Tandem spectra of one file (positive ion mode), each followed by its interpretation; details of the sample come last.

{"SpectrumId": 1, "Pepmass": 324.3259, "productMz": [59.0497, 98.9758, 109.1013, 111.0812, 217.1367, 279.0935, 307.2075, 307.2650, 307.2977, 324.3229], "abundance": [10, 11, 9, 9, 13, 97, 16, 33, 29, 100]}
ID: Low-mass fragments fit 111.0812 C7H11O+, 109.1013 C8H13+, 59.0497 C3H7O+. No confident formula. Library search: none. RT 250 s.

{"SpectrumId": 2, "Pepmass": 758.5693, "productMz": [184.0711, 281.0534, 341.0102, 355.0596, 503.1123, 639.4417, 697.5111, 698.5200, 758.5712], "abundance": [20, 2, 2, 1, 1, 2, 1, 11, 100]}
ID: Ion formula C42H81NO8P+; adduct and structure open. A better scan would help confirm this. RT 311 s.

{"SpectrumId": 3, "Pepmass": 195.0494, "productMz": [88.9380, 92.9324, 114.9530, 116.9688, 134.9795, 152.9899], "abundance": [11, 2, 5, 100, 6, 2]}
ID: Likely inorganic or metal-containing ion. RT 320 s.

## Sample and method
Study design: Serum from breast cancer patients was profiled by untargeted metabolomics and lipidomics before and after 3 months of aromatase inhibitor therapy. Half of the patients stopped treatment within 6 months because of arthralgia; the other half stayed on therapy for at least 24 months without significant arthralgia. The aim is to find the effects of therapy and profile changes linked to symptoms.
Method: positive mode
Run type: pooled QC
Data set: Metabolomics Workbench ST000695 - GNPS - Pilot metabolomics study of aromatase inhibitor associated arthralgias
